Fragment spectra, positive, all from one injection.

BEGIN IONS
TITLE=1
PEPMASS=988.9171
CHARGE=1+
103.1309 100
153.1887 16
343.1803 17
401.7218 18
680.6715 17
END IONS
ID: Best ion formula, uncertain: C63H120NO6+. What was isolated is the M+2 isotope of that ion. It comes off at 21.1 min. Collision energy 30.

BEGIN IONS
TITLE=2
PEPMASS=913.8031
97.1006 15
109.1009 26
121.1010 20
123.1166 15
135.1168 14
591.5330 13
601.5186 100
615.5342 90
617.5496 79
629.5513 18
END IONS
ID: Best ion formula, uncertain: C58H106NO6+. It comes off at 21.1 min. Collision energy 30.

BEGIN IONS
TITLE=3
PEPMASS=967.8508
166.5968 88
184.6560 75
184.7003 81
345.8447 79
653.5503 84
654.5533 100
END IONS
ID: Best ion formula, uncertain: C62H112NO6+. What was isolated is the M+1 isotope of that ion. It comes off at 21.1 min. Collision energy 30.

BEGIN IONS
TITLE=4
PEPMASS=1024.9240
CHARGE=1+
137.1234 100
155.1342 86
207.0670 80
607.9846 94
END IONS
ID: Best ion formula, uncertain: C66H122NO6+. This scan alone may not settle the call. Much of the strong signal is not assigned to this ion. It comes off at 21.1 min. Collision energy 30.

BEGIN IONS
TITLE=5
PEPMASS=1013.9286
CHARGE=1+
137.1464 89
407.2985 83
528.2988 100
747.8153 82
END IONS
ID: Best ion formula, uncertain: C65H122NO6+. What was isolated is the M+1 isotope of that ion. It comes off at 21.1 min. Collision energy 30.

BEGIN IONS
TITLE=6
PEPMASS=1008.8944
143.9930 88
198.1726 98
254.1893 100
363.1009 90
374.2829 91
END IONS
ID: Main product ions: 374.2829 C27H36N+, 254.1893 C18H24N+. Best ion formula, uncertain: C65H118NO6+. Estimated probability 0.85. It comes off at 21.1 min. Collision energy 30.

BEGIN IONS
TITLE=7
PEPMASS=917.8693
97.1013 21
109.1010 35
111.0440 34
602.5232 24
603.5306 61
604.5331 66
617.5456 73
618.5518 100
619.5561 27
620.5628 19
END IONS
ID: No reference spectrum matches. No confident formula. Fragments with one fitting formula: 111.0440 C6H7O2+, 109.1010 C8H13+, 97.1013 C7H13+. It comes off at 21.2 min. Collision energy 30.

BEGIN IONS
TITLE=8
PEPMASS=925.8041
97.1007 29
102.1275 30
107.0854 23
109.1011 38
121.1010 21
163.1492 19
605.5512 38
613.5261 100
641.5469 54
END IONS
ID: Best ion formula, uncertain: C59H106NO6+. What was isolated is the M+1 isotope of that ion. Estimated probability 0.67. It comes off at 21.2 min. Collision energy 30.

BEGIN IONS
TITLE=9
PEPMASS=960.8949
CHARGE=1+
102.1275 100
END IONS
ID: Best ion formula, uncertain: C61H118NO6+. Estimated probability 0.72. It comes off at 21.2 min. Collision energy 30.

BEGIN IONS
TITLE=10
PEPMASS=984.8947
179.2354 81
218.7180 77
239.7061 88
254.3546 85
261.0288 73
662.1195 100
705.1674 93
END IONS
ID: Best ion formula, uncertain: C63H118NO6+. Much of the strong signal is not assigned to this ion. It comes off at 21.2 min. Collision energy 30.

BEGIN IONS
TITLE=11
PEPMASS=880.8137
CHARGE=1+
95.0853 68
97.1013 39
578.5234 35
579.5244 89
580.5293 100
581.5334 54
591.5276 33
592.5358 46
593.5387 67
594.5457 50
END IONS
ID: Best ion formula, uncertain: C55H108NO6+. What was isolated is the M+2 isotope of that ion. It comes off at 21.2 min. Collision energy 30.

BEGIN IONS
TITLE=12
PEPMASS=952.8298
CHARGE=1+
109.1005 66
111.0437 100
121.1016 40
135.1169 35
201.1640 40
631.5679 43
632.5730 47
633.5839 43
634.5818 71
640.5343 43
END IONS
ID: Best ion formula, uncertain: C61H110NO6+. This scan alone may not settle the call. Estimated probability 0.81. It comes off at 21.2 min. Collision energy 30.

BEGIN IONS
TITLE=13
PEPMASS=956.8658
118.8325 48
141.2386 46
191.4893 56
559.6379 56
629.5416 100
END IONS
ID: The ion is C61H114NO6+. This scan alone may not settle the call. It comes off at 21.2 min. Collision energy 30.

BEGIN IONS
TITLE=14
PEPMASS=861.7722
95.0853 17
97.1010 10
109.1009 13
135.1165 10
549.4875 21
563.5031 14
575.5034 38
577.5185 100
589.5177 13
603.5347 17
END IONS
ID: Best ion formula, uncertain: C54H102NO6+. It comes off at 21.2 min. Collision energy 30.

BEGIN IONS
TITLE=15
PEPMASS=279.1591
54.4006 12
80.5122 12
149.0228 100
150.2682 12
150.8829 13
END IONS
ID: Ion C16H23O4+, likely [M+H]+ of C16H22O4; structure open. This scan alone may not settle the call. Estimated probability 0.74. It comes off at 21.2 min. Collision energy 30.
Structure candidates for C16H22O4 [M+H]+, most likely first: Dibutyl phthalate, CCCCOC(=O)c1ccccc1C(=O)OCCCC: 0.23; Octyl hydrogen phthalate, CCCCCCCCOC(=O)c1ccccc1C(=O)O: 0.06; Diisobutyl phthalate, CC(C)COC(=O)c1ccccc1C(=O)OCC(C)C: 0.05; 2-Methyl butyl propyl phthalate, CCCOC(=O)c1ccccc1C(=O)OCC(C)CC: 0.03; something else: 0.63

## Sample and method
Organism: Caenorhabditis elegans
MS platform: Thermo Orbitrap ID-X Tribrid
Study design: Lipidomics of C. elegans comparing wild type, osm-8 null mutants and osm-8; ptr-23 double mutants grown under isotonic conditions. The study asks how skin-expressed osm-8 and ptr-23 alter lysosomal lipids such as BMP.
Material: whole worms (day 1 adults)
Time: day 1 adult
Method: positive mode lipidomics, C18
Medium: NGM plates with OP50, 51 mM NaCl
Genotype: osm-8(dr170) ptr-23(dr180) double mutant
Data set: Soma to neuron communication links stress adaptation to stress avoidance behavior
